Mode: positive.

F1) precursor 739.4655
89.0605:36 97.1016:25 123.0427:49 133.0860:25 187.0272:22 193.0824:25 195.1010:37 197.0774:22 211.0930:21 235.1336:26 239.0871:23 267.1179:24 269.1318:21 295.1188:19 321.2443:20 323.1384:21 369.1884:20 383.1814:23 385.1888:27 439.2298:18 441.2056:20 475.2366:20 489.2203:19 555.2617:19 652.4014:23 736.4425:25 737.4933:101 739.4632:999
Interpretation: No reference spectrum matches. No formula scored well. Fragments with one fitting formula: 133.0860 C6H13O3+, 97.1016 C7H13+, 89.0605 C4H9O2+. Possible markers: 133.0860 (polyethylene glycol unit), 89.0605 (polyethylene glycol unit). RT 7.1 min.

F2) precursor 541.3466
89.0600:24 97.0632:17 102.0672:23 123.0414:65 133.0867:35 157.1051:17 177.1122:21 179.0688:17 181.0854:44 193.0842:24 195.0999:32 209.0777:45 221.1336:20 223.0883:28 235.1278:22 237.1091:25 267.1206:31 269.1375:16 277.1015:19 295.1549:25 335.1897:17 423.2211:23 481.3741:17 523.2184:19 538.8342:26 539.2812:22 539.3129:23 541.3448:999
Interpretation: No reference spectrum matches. No formula scored well. Fragments with one fitting formula: 133.0867 C6H13O3+, 89.0600 C4H9O2+. Possible markers: 133.0867 (polyethylene glycol unit), 89.0600 (polyethylene glycol unit). RT 7.2 min.

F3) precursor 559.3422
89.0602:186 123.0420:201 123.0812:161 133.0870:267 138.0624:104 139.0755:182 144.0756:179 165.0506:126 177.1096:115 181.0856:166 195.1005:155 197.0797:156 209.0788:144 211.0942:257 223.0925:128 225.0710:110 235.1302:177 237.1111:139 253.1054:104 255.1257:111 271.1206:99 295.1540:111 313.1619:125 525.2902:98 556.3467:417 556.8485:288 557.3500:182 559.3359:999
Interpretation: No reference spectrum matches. No formula scored well. Fragments with one fitting formula: 123.0812 C8H11O+, 89.0602 C4H9O2+. Possible markers: 89.0602 (polyethylene glycol unit). RT 7.1 min.

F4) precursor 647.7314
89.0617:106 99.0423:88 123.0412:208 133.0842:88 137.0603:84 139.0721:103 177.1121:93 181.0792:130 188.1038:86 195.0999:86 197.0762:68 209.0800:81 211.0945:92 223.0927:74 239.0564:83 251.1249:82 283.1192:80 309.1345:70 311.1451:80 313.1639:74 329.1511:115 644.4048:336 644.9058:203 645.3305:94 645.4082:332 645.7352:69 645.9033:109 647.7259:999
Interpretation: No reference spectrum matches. No formula scored well. RT 7.1 min.

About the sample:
Species: Ceratotherium simum simum
Acquired on: maXis
Study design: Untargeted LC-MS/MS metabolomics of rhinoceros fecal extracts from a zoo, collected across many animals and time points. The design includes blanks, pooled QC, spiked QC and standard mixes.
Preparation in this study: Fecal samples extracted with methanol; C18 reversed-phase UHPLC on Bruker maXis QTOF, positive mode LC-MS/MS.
Material: feces
Method: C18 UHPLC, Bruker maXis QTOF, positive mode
Extract: methanol
Project: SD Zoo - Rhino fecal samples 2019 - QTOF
Tags: rhino, transition, fecal metabolome
